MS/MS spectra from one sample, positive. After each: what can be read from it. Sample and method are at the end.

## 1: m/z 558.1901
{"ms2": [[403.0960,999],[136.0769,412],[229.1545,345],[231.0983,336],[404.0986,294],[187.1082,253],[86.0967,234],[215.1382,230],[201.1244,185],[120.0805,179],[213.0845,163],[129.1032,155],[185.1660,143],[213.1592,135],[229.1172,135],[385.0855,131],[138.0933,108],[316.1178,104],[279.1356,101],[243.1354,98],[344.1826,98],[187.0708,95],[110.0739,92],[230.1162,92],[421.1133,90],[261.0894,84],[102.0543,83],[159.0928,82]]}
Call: By mass alone: 120.0805 C8H10N+, 86.0967 C5H12N+. Commonly read as 120.0805 (phenylalanine immonium), 86.0967 (leucine or isoleucine immonium), though other structures fit. Eluted at 193 s.

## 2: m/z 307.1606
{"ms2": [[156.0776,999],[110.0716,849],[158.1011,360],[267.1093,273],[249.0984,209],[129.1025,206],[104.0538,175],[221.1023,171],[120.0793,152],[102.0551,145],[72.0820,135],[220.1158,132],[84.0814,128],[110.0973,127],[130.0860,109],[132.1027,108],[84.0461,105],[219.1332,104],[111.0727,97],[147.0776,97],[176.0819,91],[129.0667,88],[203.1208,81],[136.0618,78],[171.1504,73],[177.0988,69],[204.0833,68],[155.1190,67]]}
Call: By mass alone: 136.0618 C5H6N5+, 132.1027 C6H14NO2+, 130.0860 C6H12NO2+, 129.1025 C6H13N2O+, 110.0716 C5H8N3+, 102.0551 C4H8NO2+, 84.0814 C5H10N+. Commonly read as 110.0716 (histidine immonium), though other structures fit. Eluted at 40 s.

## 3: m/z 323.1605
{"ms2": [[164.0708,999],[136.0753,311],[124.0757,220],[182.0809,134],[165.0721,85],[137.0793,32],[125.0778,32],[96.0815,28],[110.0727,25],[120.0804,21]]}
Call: Ion formula probably C16H23N2O5+. Eluted at 191 s.
Assigned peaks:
  182.0809: C9H12NO3+
  164.0708: C9H10NO2+
  136.0753: C8H10NO+
  124.0757: C7H10NO+

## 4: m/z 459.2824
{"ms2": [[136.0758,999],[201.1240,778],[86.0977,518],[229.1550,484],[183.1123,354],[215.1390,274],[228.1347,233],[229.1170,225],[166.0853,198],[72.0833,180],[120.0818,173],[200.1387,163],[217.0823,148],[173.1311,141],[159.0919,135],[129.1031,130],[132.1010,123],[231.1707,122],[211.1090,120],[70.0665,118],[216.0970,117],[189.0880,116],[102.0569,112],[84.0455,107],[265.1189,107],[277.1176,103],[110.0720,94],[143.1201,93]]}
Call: Likely formula C21H38N4O7 ([M+H]+, ion C21H39N4O7+). Eluted at 184 s.
Assigned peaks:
  231.1707: C11H23N2O3+
  229.1550: C11H21N2O3+
  228.1347: C10H18N3O3+
  217.0823: C8H13N2O5+
  215.1390: C10H19N2O3+
  201.1240: C9H17N2O3+
  200.1387: C9H18N3O2+
  189.0880: C7H13N2O4+
  183.1123: C9H15N2O2+
  166.0853: C7H10N4O+•
  159.0919: C10H11N2+
  136.0758: C8H10NO+
  129.1031: C6H13N2O+
  120.0818: C8H10N+
  110.0720: C5H8N3+

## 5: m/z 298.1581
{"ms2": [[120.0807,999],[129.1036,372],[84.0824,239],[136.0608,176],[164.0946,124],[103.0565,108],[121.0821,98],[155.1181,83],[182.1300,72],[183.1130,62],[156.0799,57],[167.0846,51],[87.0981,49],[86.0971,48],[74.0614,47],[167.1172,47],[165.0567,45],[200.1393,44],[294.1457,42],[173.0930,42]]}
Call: By mass alone: 155.1181 C8H15N2O+, 120.0807 C8H10N+. Commonly read as 120.0807 (phenylalanine immonium), though other structures fit. Eluted at 66 s.

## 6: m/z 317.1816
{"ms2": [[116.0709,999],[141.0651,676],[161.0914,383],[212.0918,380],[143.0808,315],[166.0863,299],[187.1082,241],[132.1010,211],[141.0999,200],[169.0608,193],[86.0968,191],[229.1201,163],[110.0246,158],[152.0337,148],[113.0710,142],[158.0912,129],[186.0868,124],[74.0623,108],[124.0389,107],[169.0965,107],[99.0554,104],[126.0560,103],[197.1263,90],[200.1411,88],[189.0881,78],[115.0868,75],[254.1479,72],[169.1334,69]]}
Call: Likely formula C13H24N4O5 ([M+H]+, ion C13H25N4O5+). Eluted at 50 s.
Possible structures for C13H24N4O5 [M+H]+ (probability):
  0.10 Ala-Asn-Ile, CCC(C)C(NC(=O)C(CC(N)=O)NC(=O)C(C)N)C(=O)O
  0.04 Ala-Asn-Leu, CC(C)CC(NC(=O)C(CC(N)=O)NC(=O)C(C)N)C(=O)O
  0.86 not listed
Assigned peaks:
  212.0918: C10H14NO4+
  189.0881: C7H13N2O4+
  187.1082: C8H15N2O3+
  186.0868: C7H12N3O3+
  169.1334: C9H17N2O+
  169.0965: C8H13N2O2+
  169.0608: C7H9N2O3+
  166.0863: C9H12NO2+
  161.0914: C6H13N2O3+
  152.0337: C7H6NO3+
  143.0808: C6H11N2O2+
  141.0651: C6H9N2O2+
  126.0560: C6H8NO2+
  124.0389: C6H6NO2+
  116.0709: C5H10NO2+
  115.0868: C5H11N2O+
  113.0710: C5H9N2O+
  110.0246: C5H4NO2+
  99.0554: C4H7N2O+
  86.0968: C5H12N+

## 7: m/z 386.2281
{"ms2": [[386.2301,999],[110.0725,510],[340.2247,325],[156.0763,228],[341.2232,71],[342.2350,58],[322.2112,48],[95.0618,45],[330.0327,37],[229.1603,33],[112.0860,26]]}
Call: Ion formula probably C18H32N3O6+. Class: Carboxylic acids and derivatives. Eluted at 117 s.
Assigned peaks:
  386.2301: C18H32N3O6+ (precursor)
  340.2247: C17H30N3O4+ loss of CH2O2
  156.0763: C6H10N3O2+

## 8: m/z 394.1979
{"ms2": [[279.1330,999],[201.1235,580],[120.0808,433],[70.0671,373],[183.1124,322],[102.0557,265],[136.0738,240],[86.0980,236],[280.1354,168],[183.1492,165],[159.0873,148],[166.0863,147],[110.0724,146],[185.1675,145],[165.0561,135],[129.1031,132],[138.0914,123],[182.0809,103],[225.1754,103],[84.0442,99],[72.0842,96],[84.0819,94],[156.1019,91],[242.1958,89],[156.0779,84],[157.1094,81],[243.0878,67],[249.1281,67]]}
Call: Ion formula probably C19H28N3O6+. Eluted at 168 s.
Assigned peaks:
  279.1330: C14H19N2O4+
  249.1281: C18H17O+
  201.1235: C9H17N2O3+
  183.1492: C10H19N2O+
  183.1124: C9H15N2O2+
  182.0809: C9H12NO3+
  166.0863: C9H12NO2+
  156.1019: C8H14NO2+
  138.0914: C8H12NO+
  129.1031: C6H13N2O+
  120.0808: C8H10N+
  102.0557: C4H8NO2+
  84.0442: C4H6NO+

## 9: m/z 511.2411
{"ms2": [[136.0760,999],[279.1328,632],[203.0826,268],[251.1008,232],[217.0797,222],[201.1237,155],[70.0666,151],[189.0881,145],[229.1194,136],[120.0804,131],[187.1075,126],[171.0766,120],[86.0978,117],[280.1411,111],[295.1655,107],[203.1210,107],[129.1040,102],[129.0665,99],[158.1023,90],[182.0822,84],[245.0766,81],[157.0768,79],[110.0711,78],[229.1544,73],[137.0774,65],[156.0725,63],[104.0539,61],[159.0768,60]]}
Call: By mass alone: 171.0766 C7H11N2O3+, 159.0768 C6H11N2O3+, 157.0768 C10H9N2+, 136.0760 C8H10NO+, 129.0665 C5H9N2O2+, 120.0804 C8H10N+, 110.0711 C5H8N3+. Commonly read as 136.0760 (tyrosine immonium), though other structures fit. Formula candidates: C26H36N2NaO7+ 0.11. Eluted at 178 s.

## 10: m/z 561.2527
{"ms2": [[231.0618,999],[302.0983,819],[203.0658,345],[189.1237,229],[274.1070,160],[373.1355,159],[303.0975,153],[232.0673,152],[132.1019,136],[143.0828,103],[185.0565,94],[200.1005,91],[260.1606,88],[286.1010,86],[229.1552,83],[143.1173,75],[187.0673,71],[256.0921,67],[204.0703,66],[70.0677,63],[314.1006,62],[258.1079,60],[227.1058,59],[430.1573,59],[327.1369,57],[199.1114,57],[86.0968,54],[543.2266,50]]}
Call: Likely formula C22H36N6O11 ([M+H]+, ion C22H37N6O11+). Eluted at 136 s.
Assigned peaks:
  430.1573: C16H24N5O9+
  373.1355: C14H21N4O8+
  303.0975: C15H15N2O5+
  302.0983: C11H16N3O7+
  274.1070: C15H16NO4+
  260.1606: C11H22N3O4+
  258.1079: C10H16N3O5+
  256.0921: C10H14N3O5+
  229.1552: C11H21N2O3+
  203.0658: C7H11N2O5+
  199.1114: C14H15O+
  189.1237: C8H17N2O3+
  143.1173: C7H15N2O+
  132.1019: C6H14NO2+
  86.0968: C5H12N+

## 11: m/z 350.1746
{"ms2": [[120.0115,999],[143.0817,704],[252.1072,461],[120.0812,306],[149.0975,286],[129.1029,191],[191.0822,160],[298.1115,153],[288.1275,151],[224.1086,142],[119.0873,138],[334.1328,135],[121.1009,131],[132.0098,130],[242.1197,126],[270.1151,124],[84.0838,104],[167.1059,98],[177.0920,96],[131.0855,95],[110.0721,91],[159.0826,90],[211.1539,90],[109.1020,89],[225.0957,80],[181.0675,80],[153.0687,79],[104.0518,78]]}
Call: Likely formula C14H27N3O5S ([M+H]+, ion C14H28N3O5S+). Class: Carboxylic acids and derivatives. This scan alone may not settle the call. Eluted at 163 s.
Possible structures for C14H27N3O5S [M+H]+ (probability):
  0.10 Ser-Met-Leu, CSCCC(NC(=O)C(N)CO)C(=O)NC(CC(C)C)C(=O)O
  0.04 Ser-Met-Ile, CCC(C)C(NC(=O)C(CCSC)NC(=O)C(N)CO)C(=O)O
  0.86 not listed
Assigned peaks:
  288.1275: C13H22NO4S+ loss of CH6N2O
  270.1151: C13H20NO3S+ loss of CH8N2O2
  191.0822: C10H11N2O2+
  181.0675: C10H13OS+
  177.0920: C11H13O2+
  167.1059: C10H15O2+
  153.0687: C4H13N2O2S+
  143.0817: C6H11N2O2+
  131.0855: C10H11+
  129.1029: C6H13N2O+
  121.1009: C9H13+
  120.0812: C8H10N+
  120.0115: C3H6NO2S+
  110.0721: C5H8N3+
  109.1020: C8H13+

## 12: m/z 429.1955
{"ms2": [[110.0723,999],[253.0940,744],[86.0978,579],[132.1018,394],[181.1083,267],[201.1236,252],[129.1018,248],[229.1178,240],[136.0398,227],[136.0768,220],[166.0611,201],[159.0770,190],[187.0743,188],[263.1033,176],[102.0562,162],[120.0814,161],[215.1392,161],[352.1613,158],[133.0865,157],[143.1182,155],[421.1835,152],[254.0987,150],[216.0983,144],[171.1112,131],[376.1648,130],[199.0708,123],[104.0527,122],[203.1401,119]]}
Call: By mass alone: 159.0770 C6H11N2O3+, 143.1182 C7H15N2O+, 133.0865 C6H13O3+, 132.1018 C6H14NO2+, 120.0814 C8H10N+. Commonly read as 133.0865 (polyethylene glycol unit), 120.0814 (phenylalanine immonium), though other structures fit. Eluted at 179 s.

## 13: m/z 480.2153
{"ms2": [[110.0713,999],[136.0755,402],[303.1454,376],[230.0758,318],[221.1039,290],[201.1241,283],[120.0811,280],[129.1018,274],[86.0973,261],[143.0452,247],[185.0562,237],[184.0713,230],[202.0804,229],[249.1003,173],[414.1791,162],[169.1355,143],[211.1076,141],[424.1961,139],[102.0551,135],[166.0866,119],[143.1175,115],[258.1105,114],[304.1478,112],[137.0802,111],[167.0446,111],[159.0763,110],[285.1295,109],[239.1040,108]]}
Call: By mass alone: 167.0446 C7H7N2O3+, 166.0866 C9H12NO2+, 159.0763 C6H11N2O3+, 143.0452 C5H7N2O3+, 120.0811 C8H10N+, 110.0713 C5H8N3+, 102.0551 C4H8NO2+. Commonly read as 120.0811 (phenylalanine immonium), 110.0713 (histidine immonium), though other structures fit. Eluted at 169 s.

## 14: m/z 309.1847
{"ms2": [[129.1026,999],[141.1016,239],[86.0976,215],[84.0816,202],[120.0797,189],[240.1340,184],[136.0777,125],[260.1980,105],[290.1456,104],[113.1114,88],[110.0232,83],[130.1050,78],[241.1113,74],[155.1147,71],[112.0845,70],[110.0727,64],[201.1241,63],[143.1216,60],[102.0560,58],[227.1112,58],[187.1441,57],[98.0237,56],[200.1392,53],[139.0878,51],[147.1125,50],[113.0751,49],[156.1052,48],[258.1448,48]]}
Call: By mass alone: 147.1125 C6H15N2O2+, 129.1026 C6H13N2O+, 98.0237 C4H4NO2+. Eluted at 159 s.

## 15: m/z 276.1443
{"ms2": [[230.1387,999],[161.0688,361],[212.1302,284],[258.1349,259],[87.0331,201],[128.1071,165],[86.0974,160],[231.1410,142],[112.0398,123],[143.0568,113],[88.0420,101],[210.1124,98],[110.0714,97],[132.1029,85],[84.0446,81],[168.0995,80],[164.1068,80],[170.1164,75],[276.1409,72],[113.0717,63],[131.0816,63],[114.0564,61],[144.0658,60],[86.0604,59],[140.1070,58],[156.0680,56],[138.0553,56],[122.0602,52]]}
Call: Ion formula C12H22NO6+; adduct and structure open. This scan alone may not settle the call. Eluted at 23 s.
Assigned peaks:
  258.1349: C12H20NO5+ loss of H2O
  230.1387: C11H20NO4+ loss of CH2O2
  210.1124: C11H16NO3+ loss of CH6O3
  164.1068: C10H14NO+
  144.0658: C6H10NO3+
  140.1070: C8H14NO+
  138.0553: C7H8NO2+
  132.1029: C6H14NO2+
  128.1071: C7H14NO+
  122.0602: C7H8NO+
  112.0398: C5H6NO2+
  86.0974: C5H12N+
  86.0604: C4H8NO+
  84.0446: C4H6NO+

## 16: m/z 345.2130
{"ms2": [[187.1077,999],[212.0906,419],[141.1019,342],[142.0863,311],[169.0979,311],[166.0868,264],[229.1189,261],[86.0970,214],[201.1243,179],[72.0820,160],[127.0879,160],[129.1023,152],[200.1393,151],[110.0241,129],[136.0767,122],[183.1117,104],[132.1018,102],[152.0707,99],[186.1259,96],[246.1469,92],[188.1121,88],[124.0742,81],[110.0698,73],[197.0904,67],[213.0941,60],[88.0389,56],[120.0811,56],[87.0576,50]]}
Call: Likely formula C15H28N4O5 ([M+H]+, ion C15H29N4O5+). Eluted at 156 s.
Possible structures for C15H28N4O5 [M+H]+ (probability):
  0.15 Val-Asn-Leu, CC(C)CC(NC(=O)C(CC(N)=O)NC(=O)C(N)C(C)C)C(=O)O
  0.05 Val-Asn-Ile, CCC(C)C(NC(=O)C(CC(N)=O)NC(=O)C(N)C(C)C)C(=O)O
  0.80 not listed
Assigned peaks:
  229.1189: C10H17N2O4+
  212.0906: C8H12N4O3+•
  201.1243: C9H17N2O3+
  200.1393: C9H18N3O2+
  187.1077: C8H15N2O3+
  169.0979: C8H13N2O2+
  166.0868: C9H12NO2+
  152.0707: C8H10NO2+
  142.0863: C7H12NO2+
  141.1019: C7H13N2O+
  136.0767: C8H10NO+
  132.1018: C6H14NO2+
  129.1023: C6H13N2O+
  120.0811: C8H10N+
  110.0241: C5H4NO2+
  88.0389: C3H6NO2+
  86.0970: C5H12N+

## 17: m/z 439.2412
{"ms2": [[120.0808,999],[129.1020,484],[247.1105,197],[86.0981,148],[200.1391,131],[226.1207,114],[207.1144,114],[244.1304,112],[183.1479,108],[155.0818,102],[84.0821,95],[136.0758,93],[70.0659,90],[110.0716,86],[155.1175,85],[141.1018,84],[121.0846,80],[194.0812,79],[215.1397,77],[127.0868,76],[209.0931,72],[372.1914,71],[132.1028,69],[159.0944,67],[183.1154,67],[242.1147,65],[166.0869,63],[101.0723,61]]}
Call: By mass alone: 166.0869 C9H12NO2+, 155.0818 C7H11N2O2+, 136.0758 C8H10NO+, 127.0868 C6H11N2O+, 120.0808 C8H10N+, 110.0716 C5H8N3+. Commonly read as 120.0808 (phenylalanine immonium), though other structures fit. Eluted at 195 s.

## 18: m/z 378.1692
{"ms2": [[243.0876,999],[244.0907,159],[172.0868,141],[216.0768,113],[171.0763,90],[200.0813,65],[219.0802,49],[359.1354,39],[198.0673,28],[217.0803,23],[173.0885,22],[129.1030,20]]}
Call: By mass alone: 172.0868 C10H10N3+, 171.0763 C7H11N2O3+. Formula candidates: C15H28N3O6S+ 0.17. Eluted at 168 s.

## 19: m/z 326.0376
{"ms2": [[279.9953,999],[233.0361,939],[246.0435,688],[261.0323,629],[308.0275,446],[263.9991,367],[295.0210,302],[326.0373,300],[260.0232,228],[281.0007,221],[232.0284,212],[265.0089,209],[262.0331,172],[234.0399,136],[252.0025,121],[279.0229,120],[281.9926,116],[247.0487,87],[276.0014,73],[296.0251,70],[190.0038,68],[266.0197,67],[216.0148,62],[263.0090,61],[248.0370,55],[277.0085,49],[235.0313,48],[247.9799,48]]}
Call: Likely Urothion, CSc1c(C(O)CO)sc2nc3nc(N)[nH]c(=O)c3nc12 (C11H11N5O3S2, [M+H]+). Eluted at 93 s.
Possible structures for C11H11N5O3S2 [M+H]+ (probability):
  0.78 Urothion, CSc1c(C(O)CO)sc2nc3nc(N)[nH]c(=O)c3nc12
  0.22 not listed
Assigned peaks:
  326.0373: C11H12N5O3S2+ (precursor)
  308.0275: C11H10N5O2S2+ loss of H2O
  279.9953: C9H6N5O2S2+ loss of C2H6O
  276.0014: C10H6N5OS2+ loss of CH6O2
  265.0089: C9H7N5OS2+•
  261.0323: C10H7N5O2S+•
  260.0232: C10H6N5O2S+ loss of CH6OS
  252.0025: C10H8N2O2S2+•
  233.0361: C9H7N5OS+•
  232.0284: C9H6N5OS+ loss of C2H6O2S

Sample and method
Source: Mus musculus
Instrument: impact
Method: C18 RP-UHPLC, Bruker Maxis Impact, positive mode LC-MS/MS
Keywords: GNPS, Metabolomics, mus musculus
